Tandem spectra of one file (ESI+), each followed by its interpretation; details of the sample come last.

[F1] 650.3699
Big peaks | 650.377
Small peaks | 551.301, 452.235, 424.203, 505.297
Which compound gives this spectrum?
Likely formula C30H53N5O9 ([M+Na]+, ion C30H53N5NaO9+). A better scan would help confirm this. (p = 0.91). tR 2.1 min.

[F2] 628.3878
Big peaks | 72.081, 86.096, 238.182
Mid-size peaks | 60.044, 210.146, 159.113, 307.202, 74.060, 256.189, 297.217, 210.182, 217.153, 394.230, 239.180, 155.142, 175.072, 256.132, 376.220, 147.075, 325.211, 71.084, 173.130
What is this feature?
Best ion formula, uncertain: C30H54N5O9+. A better scan would help confirm this. (p = 0.73). tR 2.1 min.
Fragment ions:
60.044 C2H6NO+
71.084 C5H11+
72.081 C4H10N+
74.060 C3H8NO+
86.096 C5H12N+
147.075 C5H11N2O3+
155.142 C10H19O+
159.113 C7H15N2O2+
173.130 C13H17+
175.072 C6H11N2O4+
217.153 C10H21N2O3+
238.182 C14H24NO2+
239.180 C18H23+
256.132 C16H18NO2+
256.189 C14H26NO3+
297.217 C16H29N2O3+
325.211 C17H29N2O4+
Possible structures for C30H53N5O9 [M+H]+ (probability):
Stephensiolide C, CCCCCCCCCC(=O)NC1C(=O)NC(CO)C(=O)NC(CO)C(=O)NC(C(C)C)C(=O)NC(C(C)C)C(=O)OC1C (24%)
not listed (76%)

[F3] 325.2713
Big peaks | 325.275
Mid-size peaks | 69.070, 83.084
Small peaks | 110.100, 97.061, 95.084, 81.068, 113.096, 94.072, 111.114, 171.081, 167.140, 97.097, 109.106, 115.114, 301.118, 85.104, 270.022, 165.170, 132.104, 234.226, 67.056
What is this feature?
The ion is C20H37O3+. A better scan would help confirm this. tR 2.2 min.

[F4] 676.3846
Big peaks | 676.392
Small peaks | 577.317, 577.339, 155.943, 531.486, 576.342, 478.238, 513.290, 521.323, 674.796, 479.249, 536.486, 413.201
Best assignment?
Best ion formula, uncertain: C32H55N5NaO9+. Another ion of the same compound would help confirm this. (p = 0.68). tR 2.2 min.
Fragment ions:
576.342 C29H46N5O7+ (loss of C3H9NaO2)
676.392 C32H55N5NaO9+ (precursor)

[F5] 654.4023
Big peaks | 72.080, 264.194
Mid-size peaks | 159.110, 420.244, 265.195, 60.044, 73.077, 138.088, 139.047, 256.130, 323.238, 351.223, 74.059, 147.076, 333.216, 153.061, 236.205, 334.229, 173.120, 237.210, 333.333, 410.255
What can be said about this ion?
Best ion formula, uncertain: C32H56N5O9+. A better scan would help confirm this. (p = 0.73). tR 2.2 min.
Fragment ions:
60.044 C2H6NO+
72.080 C4H10N+
73.077 C3H9N2+
138.088 C3H12N3O3+
147.076 C5H11N2O3+
264.194 C16H26NO2+
265.195 C20H25+
323.238 C23H31O+
333.216 C19H29N2O3+
410.255 C22H36NO6+
Possible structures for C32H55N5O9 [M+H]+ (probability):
Stephensiolide E, CCCCCCC=CCCCC(=O)NC1C(=O)NC(CO)C(=O)NC(CO)C(=O)NC(C(C)C)C(=O)NC(C(C)C)C(=O)OC1C (24%)
not listed (76%)

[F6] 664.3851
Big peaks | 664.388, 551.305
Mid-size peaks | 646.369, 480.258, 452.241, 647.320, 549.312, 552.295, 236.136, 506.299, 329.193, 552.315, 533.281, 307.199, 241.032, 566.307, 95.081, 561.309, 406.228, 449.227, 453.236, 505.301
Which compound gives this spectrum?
Best ion formula, uncertain: C31H55N5NaO9+. Another ion of the same compound would help confirm this. (p = 0.74). tR 2.2 min.
Fragment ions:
452.241 C22H34N3O7+
453.236 C21H33N4O7+
561.309 C28H46N2NaO8+ (loss of C3H9N3O)
664.388 C31H55N5NaO9+ (precursor)

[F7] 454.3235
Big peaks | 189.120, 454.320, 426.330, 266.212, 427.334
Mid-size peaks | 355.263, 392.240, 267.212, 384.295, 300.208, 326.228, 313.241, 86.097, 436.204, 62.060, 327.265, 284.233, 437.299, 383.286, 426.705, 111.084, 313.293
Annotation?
Neutral losses: CO to 426.330. Fragments with one fitting formula: 86.097 C5H12N+, 62.060 C2H8NO+. Formula: undetermined. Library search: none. tR 2.3 min.

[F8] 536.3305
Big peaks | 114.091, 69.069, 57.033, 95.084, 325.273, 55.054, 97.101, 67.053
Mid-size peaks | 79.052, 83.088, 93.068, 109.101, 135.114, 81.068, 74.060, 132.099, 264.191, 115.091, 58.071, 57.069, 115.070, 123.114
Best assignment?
[M+H]+ of C26H50NO8P; a weak lead is CCCCCCCC=CCCCCCCCC(=O)OCC(O)COP(=O)(O)OCCNC(=O)CCC or something close to it. Class: Glycerophospholipids. A better scan would help confirm this. (p = 0.58). tR 2.3 min.
Fragment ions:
55.054 C4H7+
57.033 C3H5O+
57.069 C4H9+
67.053 C5H7+
69.069 C5H9+
74.060 C3H8NO+
81.068 C6H9+
93.068 C7H9+
95.084 C7H11+
97.101 C7H13+
109.101 C8H13+
114.091 C6H12NO+
325.273 C20H37O3+
Possible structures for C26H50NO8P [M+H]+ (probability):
CCCCCCCC=CCCCCCCCC(=O)OCC(O)COP(=O)(O)OCCNC(=O)CCC (58%)
not listed (42%)

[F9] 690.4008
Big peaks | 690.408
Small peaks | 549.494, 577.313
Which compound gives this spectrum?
The ion is C33H57N5NaO9+. A better scan would help confirm this. tR 2.3 min.

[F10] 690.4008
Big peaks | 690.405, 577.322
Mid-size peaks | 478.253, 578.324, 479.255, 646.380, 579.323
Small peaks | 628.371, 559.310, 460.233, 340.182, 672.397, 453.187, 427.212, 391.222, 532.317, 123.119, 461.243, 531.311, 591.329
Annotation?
Likely formula C33H57N5O9 ([M+Na]+, ion C33H57N5NaO9+). Class: Peptidomimetics. A better scan would help confirm this. (p = 0.87). tR 2.3 min.
Fragment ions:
672.397 C33H55N5NaO8+ (loss of H2O)
690.405 C33H57N5NaO9+ (precursor)
Possible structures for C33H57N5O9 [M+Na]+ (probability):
Stephensiolide F, CCCCCCC=CCCCC(=O)NC1C(=O)NC(CO)C(=O)NC(CO)C(=O)NC(C(C)C)C(=O)NC(C(C)CC)C(=O)OC1C (24%)
not listed (76%)

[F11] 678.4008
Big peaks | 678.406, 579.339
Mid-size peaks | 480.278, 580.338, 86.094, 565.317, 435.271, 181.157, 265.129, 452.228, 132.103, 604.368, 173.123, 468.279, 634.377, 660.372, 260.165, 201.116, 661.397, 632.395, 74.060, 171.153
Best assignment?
Best ion formula, uncertain: C32H57N5NaO9+. Another ion of the same compound would help confirm this. (p = 0.67). tR 2.3 min.
Fragment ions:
74.060 C3H8NO+
132.103 C6H14NO2+
260.165 C16H22NO2+
632.395 C31H55N5NaO7+ (loss of CH2O2)
678.406 C32H57N5NaO9+ (precursor)

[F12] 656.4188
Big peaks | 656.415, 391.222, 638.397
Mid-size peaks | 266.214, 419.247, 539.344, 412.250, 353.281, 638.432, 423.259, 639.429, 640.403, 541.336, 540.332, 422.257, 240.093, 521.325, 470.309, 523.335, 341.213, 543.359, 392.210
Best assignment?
Best ion formula, uncertain: C32H58N5O9+. A better scan would help confirm this. (p = 0.71). tR 2.3 min.
Fragment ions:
240.093 C5H14N5O6+
391.222 C21H31N2O5+
392.210 C15H30N5O7+
419.247 C18H35N4O7+
422.257 C17H36N5O7+
521.325 C28H45N2O7+ (loss of C4H13N3O2)
539.344 C27H47N4O7+ (loss of C5H11NO2)
540.332 C26H46N5O7+ (loss of C6H12O2)
543.359 C28H51N2O8+ (loss of C4H7N3O)
656.415 C32H58N5O9+ (precursor)
Possible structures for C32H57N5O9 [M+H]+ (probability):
Globomycin, CCCCCCC1OC(=O)CN=C(O)C(C(C)O)N=C(O)C(CO)N=C(O)C(C(C)CC)N=C(O)C(CC(C)C)N(C)C(=O)C1C (24%)
Stephensiolide G, CCCCCCCCCCCC(=O)NC1C(=O)NC(CO)C(=O)NC(CO)C(=O)NC(C(C)C)C(=O)NC(C(C)C)C(=O)OC1C (6%)
not listed (70%)

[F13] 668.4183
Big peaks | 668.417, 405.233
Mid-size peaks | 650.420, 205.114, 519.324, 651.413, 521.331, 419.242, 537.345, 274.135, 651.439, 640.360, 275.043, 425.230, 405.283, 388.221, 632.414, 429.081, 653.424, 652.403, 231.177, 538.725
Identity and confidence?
Best ion formula, uncertain: C33H58N5O9+. A better scan would help confirm this. (p = 0.78). tR 2.4 min.
Fragment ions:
419.242 C24H35O6+
425.230 C21H33N2O7+
668.417 C33H58N5O9+ (precursor)
Possible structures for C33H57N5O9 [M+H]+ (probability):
Stephensiolide F, CCCCCCC=CCCCC(=O)NC1C(=O)NC(CO)C(=O)NC(CO)C(=O)NC(C(C)C)C(=O)NC(C(C)CC)C(=O)OC1C (15%)
not listed (85%)

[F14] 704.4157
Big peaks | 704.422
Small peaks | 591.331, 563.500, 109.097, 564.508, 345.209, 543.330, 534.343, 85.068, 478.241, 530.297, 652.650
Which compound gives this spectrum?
Best ion formula, uncertain: C34H59N5NaO9+. Another ion of the same compound would help confirm this. (p = 0.77). tR 2.4 min.
Fragment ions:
530.297 C25H41N5NaO6+ (loss of C9H18O3)
704.422 C34H59N5NaO9+ (precursor)

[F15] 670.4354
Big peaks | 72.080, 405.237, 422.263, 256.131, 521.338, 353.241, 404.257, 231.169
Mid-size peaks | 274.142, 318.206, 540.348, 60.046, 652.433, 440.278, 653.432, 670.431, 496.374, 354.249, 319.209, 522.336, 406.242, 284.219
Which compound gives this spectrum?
Best ion formula, uncertain: C33H60N5O9+. (p = 0.58). tR 2.4 min.
Fragment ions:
60.046 C2H6NO+
72.080 C4H10N+
231.169 C11H23N2O3+
256.131 C16H18NO2+
284.219 C16H30NO3+
318.206 C19H28NO3+
404.257 C22H34N3O4+
405.237 C22H33N2O5+
440.278 C22H38N3O6+
670.431 C33H60N5O9+ (precursor)
Possible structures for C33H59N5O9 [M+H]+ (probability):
Stephensiolide I, CCCCCCCCCCCC(=O)NC1C(=O)NC(CO)C(=O)NC(CO)C(=O)NC(C(C)C)C(=O)NC(C(C)CC)C(=O)OC1C (21%)
not listed (79%)

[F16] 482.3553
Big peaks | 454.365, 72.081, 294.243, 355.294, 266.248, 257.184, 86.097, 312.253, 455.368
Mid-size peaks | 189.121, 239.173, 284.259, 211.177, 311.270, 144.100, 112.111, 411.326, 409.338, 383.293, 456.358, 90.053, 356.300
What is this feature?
Likely formula C26H47N3O5 ([M+H]+, ion C26H48N3O5+). (p = 0.86). tR 2.4 min.
Fragment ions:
72.081 C4H10N+
86.097 C5H12N+
112.111 C7H14N+
189.121 C8H17N2O3+
239.173 C13H23N2O2+
257.184 C13H25N2O3+
266.248 C17H32NO+
284.259 C17H34NO2+ (loss of C9H14N2O3)
294.243 C18H32NO2+ (loss of C8H16N2O3)
312.253 C18H34NO3+ (loss of C8H14N2O2)
355.294 C20H39N2O3+ (loss of C6H9NO2)
409.338 C24H45N2O3+ (loss of C2H3NO2)
454.365 C25H48N3O4+ (loss of CO)

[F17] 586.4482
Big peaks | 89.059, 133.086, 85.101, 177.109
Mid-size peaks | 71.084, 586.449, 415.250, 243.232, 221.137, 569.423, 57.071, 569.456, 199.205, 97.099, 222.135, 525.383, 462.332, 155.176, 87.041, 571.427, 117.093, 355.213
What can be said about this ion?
[M+NH4]+ of C29H60O10; a weak lead is CCCCCCCCCCCOCCOCCOCCOCCOCCOCCOCCOCCOCCO or something close to it. Class: Organooxygen compounds. (p = 0.59). tR 2.4 min.
Fragment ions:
57.071 C4H9+
71.084 C5H11+
85.101 C6H13+
89.059 C4H9O2+
133.086 C6H13O3+
199.205 C13H27O+
221.137 C10H21O5+
243.232 C15H31O2+
415.250 C18H39O10+ (loss of C11H25N)
569.423 C29H61O10+ (loss of NH3)
586.449 C29H64NO10+ (precursor)
Possible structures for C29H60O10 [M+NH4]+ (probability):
CCCCCCCCCCCOCCOCCOCCOCCOCCOCCOCCOCCOCCO (59%)
not listed (41%)

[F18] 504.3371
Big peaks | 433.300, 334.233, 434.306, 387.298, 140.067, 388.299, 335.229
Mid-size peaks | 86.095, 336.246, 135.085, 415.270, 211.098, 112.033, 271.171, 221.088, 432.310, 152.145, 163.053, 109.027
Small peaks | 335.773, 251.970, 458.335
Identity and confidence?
Likely formula C26H47N3O5 ([M+Na]+, ion C26H47N3NaO5+). Another ion of the same compound would help confirm this. (p = 0.86). tR 2.4 min.
Fragment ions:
86.095 C5H12N+
163.053 C13H7+
221.088 C9H14N2NaO3+
336.246 C15H34N3O5+ (loss of C11H13Na)
458.335 C25H45N3NaO3+ (loss of CH2O2)

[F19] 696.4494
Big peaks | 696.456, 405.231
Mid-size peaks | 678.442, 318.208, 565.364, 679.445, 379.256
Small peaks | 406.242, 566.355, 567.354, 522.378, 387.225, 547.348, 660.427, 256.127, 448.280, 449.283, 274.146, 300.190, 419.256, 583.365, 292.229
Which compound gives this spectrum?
Likely formula C35H61N5O9 ([M+H]+, ion C35H62N5O9+). (p = 0.75). tR 2.5 min.
Fragment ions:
256.127 C11H18N3O4+
292.229 C18H30NO2+
300.190 C14H26N3O4+
405.231 C17H33N4O7+
419.256 C23H35N2O5+
448.280 C24H38N3O5+
449.283 C21H41N2O8+
565.364 C34H49N2O5+ (loss of CH13N3O4)
583.365 C29H51N4O8+ (loss of C6H11NO)
660.427 C35H58N5O7+ (loss of 2 H2O)
678.442 C35H60N5O8+ (loss of H2O)
696.456 C35H62N5O9+ (precursor)
Possible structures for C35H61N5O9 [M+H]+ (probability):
Stephensiolide J, CCCCCCCCC=CCCCC(=O)NC1C(=O)NC(CO)C(=O)NC(CO)C(=O)NC(C(C)C)C(=O)NC(C(C)CC)C(=O)OC1C (38%)
not listed (62%)

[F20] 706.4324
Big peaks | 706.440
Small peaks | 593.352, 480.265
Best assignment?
Best ion formula, uncertain: C34H61N5NaO9+. (p = 0.86). tR 2.5 min.

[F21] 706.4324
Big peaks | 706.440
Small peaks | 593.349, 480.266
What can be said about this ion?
Best ion formula, uncertain: C34H61N5NaO9+. (p = 0.86). tR 2.5 min.

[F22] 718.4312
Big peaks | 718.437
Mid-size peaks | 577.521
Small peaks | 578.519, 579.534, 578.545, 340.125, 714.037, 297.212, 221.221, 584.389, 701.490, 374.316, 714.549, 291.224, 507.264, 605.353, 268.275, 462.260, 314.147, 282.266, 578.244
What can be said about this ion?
Best ion formula, uncertain: C35H61N5NaO9+. Another ion of the same compound would help confirm this. tR 2.5 min.

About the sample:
Source: Antarctic bacteria
MS platform: Agilent QTOF
This injection: medium: R2YE; treatment: untreated control
Project: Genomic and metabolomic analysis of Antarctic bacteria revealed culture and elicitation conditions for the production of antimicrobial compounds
Tags: Metabolome, Antarctic, Bacteria
